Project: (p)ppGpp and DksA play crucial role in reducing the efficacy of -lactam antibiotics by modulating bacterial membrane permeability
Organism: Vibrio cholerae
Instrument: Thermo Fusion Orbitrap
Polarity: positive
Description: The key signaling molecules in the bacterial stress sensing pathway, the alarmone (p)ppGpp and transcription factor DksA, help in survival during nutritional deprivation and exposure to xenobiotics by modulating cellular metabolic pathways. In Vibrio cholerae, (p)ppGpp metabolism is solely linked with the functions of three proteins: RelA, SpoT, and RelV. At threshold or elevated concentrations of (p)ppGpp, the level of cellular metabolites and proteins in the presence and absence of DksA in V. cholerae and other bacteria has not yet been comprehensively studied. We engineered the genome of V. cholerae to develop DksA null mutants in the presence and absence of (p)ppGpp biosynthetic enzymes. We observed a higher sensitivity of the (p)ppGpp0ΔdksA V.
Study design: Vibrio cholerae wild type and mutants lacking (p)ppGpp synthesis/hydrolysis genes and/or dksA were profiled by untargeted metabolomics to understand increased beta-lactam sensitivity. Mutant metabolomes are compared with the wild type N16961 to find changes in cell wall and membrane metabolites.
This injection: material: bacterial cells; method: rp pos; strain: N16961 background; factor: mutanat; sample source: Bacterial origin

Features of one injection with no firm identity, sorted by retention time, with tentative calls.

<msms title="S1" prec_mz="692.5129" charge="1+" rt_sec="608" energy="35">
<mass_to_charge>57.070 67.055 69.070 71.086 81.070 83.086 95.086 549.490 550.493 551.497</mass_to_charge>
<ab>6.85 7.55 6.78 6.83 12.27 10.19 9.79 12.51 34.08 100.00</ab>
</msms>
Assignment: Precursor loses C2H8NO4P to 551.497. By mass alone: 95.086 C7H11+, 83.086 C6H11+, 81.070 C6H9+, 71.086 C5H11+, 69.070 C5H9+, 67.055 C5H7+, 57.070 C4H9+.

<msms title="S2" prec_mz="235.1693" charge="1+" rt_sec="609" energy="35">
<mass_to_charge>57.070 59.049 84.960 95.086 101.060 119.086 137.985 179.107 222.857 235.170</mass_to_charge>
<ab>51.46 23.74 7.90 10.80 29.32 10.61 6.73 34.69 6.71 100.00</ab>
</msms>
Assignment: C15H23O2+; most likely C15H22O2 as [M+H]+. No structure assigned. This scan alone may not settle the call.
Candidates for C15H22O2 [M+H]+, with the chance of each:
  3-(4-tert-butylphenyl)-3-methylbutanoic acid, CC(C)(C)c1ccc(C(C)(C)CC(=O)O)cc1, p=6%
  3,5-Ditert-butyl-4-hydroxybenzaldehyde, CC(C)(C)c1cc(C=O)cc(C(C)(C)C)c1O, p=4%
  none of these, p=90%
Annotated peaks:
  57.070 = C4H9+
  59.049 = C3H7O+
  95.086 = C7H11+
  101.060 = C5H9O2+
  119.086 = C9H11+
  179.107 = C11H15O2+ loss of C4H8
  235.170 = C15H23O2+ (precursor)

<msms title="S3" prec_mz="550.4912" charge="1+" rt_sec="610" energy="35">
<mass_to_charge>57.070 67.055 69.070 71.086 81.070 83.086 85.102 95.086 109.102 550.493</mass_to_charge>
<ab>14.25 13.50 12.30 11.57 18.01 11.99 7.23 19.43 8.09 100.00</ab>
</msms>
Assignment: Tentative composition C35H65O4+.

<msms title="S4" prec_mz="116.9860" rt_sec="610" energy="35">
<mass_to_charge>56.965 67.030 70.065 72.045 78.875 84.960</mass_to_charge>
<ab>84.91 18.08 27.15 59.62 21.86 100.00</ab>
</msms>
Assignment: Likely inorganic or metal-containing ion. This scan alone may not settle the call.

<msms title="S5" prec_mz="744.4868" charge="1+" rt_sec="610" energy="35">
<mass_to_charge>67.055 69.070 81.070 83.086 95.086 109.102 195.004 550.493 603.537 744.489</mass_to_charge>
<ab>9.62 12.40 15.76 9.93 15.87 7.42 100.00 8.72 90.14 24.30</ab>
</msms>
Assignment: Tentative composition C38H73NaO10P+.

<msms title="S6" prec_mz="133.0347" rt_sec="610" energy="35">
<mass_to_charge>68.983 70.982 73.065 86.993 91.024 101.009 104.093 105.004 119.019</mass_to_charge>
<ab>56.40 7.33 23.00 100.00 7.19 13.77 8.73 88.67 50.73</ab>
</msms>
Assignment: Likely magnesium adduct ion: MgC3H9O4+. The spectrum may be mixed.

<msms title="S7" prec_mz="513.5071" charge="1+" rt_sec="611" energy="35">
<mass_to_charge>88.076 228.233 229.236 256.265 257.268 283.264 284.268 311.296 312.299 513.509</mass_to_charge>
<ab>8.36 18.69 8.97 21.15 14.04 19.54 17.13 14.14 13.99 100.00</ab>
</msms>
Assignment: Composition C32H66NO3+; not identified further. The selected precursor is its M+1 isotope peak.

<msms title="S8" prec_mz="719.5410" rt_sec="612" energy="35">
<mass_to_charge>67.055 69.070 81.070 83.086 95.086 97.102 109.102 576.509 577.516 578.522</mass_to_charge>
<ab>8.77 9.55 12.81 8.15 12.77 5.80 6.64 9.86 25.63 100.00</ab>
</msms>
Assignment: Tentative composition C39H77NO8P+. The selected precursor is its M+1 isotope peak.

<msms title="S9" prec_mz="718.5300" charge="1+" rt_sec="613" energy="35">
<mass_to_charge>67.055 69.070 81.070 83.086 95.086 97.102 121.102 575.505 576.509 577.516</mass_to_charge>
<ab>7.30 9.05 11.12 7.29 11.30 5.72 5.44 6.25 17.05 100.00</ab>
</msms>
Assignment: Tentative composition C39H75NO8P+. The selected precursor is its M+2 isotope peak.

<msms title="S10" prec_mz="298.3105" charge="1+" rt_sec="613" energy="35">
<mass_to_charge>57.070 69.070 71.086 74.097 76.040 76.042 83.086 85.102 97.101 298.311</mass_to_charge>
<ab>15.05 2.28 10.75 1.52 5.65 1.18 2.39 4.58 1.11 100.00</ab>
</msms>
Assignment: C19H40NO+; most likely C19H39NO as [M+H]+. No structure assigned.
Annotated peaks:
  57.070 = C4H9+
  69.070 = C5H9+
  71.086 = C5H11+
  74.097 = C4H12N+
  83.086 = C6H11+
  85.102 = C6H13+
  97.101 = C7H13+
  298.311 = C19H40NO+ (precursor)

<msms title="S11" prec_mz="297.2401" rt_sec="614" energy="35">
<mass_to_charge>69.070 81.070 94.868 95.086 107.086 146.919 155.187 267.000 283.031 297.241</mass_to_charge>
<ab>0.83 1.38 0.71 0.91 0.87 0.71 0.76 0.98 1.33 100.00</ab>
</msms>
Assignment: Likely siloxane background ion. This scan alone may not settle the call.

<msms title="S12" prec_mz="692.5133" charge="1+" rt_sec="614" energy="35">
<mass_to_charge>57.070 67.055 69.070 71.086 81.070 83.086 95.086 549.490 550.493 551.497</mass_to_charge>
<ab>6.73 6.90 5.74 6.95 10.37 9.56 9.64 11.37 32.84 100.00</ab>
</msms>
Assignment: Precursor loses C2H8NO4P to 551.497. By mass alone: 95.086 C7H11+, 83.086 C6H11+, 81.070 C6H9+, 71.086 C5H11+, 69.070 C5H9+, 67.055 C5H7+, 57.070 C4H9+.

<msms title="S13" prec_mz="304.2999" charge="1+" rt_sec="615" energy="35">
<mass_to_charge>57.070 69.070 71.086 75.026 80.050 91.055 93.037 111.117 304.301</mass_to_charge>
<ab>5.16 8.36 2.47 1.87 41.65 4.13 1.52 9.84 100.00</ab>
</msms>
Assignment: Likely Cetylpyridinium, CCCCCCCCCCCCCCCC[n+]1ccccc1 or a close isomer (C21H38N, [M]+). Likely class: Pyridines and derivatives.
Candidates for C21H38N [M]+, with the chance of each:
  Cetylpyridinium, CCCCCCCCCCCCCCCC[n+]1ccccc1, p=81%
  Benzododecinium, CCCCCCCCCCCC[N+](C)(C)Cc1ccccc1, p=3%
  none of these, p=16%
Annotated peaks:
  57.070 = C4H9+
  69.070 = C5H9+
  71.086 = C5H11+
  80.050 = C5H6N+
  91.055 = C7H7+
  111.117 = C8H15+
  304.301 = C21H38N+ (precursor)

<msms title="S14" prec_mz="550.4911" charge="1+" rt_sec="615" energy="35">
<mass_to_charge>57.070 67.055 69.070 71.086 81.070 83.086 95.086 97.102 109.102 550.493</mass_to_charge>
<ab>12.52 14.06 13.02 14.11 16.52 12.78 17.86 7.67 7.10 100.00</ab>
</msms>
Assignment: Tentative composition C35H65O4+.

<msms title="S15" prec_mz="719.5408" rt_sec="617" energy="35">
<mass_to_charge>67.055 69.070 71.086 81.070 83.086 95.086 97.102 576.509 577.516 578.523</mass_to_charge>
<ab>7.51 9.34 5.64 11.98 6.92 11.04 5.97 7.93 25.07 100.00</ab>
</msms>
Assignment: Tentative composition C39H77NO8P+. The selected precursor is its M+1 isotope peak.
